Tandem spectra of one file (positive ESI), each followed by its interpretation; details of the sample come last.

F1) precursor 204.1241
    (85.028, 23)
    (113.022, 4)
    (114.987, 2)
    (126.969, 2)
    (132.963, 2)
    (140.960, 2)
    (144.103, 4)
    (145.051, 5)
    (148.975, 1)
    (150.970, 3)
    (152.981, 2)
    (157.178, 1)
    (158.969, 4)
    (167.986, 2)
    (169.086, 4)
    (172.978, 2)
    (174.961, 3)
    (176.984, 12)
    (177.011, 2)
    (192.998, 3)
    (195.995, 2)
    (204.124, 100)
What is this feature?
Tentatively Acetylcarnitine, CC(=O)OC(CC(=O)O)C[N+](C)(C)C (C9H18NO4, [M]+). (p = 0.57). RT = 0.4 min.
Fragment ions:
m/z 204.124 C9H18NO4+ (precursor)
m/z 169.086 C9H13O3+ (loss of H2O + NH3)
m/z 145.051 C6H9O4+ (loss of C3H9N)
m/z 144.103 C7H14NO2+ (loss of C2H4O2)
m/z 85.028 C4H5O2+
Ranked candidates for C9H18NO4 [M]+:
Acetylcarnitine, CC(=O)OC(CC(=O)O)C[N+](C)(C)C 0.57
not listed 0.43

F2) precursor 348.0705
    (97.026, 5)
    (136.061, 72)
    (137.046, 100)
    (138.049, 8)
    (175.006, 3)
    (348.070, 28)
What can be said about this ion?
Likely adenosine 5'-monophosphate, Nc1ncnc2c1ncn2C1OC(COP(=O)(O)O)C(O)C1O (C10H14N5O7P, [M+H]+). (p = 0.75). RT = 0.4 min.
Ranked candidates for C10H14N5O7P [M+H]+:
adenosine 5'-monophosphate, Nc1ncnc2c1ncn2C1OC(COP(=O)(O)O)C(O)C1O 0.75
3'-AMP, Nc1ncnc2c1ncn2C1OC(CO)C(OP(=O)(O)O)C1O 0.03
not listed 0.22

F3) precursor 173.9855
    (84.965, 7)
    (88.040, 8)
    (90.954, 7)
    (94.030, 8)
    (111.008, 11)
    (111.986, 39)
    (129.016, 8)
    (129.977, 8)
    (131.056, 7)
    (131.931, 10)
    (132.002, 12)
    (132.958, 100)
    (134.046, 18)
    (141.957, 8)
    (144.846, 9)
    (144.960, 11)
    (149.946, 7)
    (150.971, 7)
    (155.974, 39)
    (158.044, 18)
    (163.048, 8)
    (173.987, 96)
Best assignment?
Best ion formula, uncertain: C5H4NO4S+. (p = 0.83). RT = 0.5 min.
Fragment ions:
m/z 173.987 C5H4NO4S+ (precursor)
m/z 132.958 C3HO4S+ (loss of C2H3N)
m/z 111.986 C4H2NOS+ (loss of CH2O3)
m/z 111.008 C5H3O3+ (loss of HNOS)
m/z 94.030 C5H4NO+ (loss of SO3)

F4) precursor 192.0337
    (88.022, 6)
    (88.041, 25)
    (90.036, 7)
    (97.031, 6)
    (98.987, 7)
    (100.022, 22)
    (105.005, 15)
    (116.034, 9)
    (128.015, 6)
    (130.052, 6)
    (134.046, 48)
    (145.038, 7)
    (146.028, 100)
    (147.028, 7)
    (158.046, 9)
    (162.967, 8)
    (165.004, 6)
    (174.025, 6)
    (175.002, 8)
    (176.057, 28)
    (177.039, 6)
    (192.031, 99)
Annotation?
Best ion formula, uncertain: C6H10NO4S+. Likely class: Carboxylic acids and derivatives. (p = 0.58). RT = 0.4 min.
Fragment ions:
m/z 192.031 C6H10NO4S+ (precursor)
m/z 158.046 C6H8NO4+ (loss of H2S)
m/z 146.028 C5H8NO2S+ (loss of CH2O2)
m/z 134.046 C4H8NO4+ (loss of C2H2S)
m/z 128.015 C5H6NOS+ (loss of CH2O2 + H2O)
m/z 116.034 C4H6NO3+ (loss of C2H4OS)
m/z 100.022 C4H6NS+ (loss of C2H4O4)
m/z 88.041 C3H6NO2+
m/z 88.022 C3H6NS+

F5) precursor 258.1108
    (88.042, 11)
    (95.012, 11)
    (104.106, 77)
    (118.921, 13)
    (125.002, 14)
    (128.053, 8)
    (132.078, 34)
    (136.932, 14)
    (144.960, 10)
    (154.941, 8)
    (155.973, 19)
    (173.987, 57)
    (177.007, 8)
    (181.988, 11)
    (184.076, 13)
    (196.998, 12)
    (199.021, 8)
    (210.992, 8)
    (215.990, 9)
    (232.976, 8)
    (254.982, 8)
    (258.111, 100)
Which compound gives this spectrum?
Best ion formula, uncertain: C8H21NO6P+. RT = 0.3 min

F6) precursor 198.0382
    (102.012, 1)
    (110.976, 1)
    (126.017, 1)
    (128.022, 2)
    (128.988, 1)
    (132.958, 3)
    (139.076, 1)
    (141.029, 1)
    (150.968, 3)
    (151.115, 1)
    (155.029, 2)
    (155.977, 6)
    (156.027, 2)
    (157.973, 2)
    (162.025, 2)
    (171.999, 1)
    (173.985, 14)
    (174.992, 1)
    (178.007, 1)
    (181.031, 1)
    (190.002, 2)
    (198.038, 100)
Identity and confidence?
Likely inorganic or metal-containing ion. This scan alone may not settle the call. (p = 0.78). RT = 0.4 min

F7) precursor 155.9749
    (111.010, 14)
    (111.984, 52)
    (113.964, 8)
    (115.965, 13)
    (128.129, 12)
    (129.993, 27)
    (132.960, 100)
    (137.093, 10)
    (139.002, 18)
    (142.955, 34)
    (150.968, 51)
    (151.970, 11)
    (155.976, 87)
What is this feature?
Likely inorganic or metal-containing ion. (p = 0.80). RT = 0.4 min

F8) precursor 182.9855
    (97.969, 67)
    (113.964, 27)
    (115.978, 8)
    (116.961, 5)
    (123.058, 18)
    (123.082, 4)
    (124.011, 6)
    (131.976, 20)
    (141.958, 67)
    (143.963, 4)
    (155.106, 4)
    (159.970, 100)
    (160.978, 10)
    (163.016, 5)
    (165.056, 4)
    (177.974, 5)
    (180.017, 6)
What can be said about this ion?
Likely inorganic or metal-containing ion. (p = 0.80). RT = 0.5 min

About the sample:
Source: Mus musculus
MS platform: Bruker impact HD (Q-TOF)
Preparation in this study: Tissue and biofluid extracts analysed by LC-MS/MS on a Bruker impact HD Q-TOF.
Time: embryonic day 17.5
Title: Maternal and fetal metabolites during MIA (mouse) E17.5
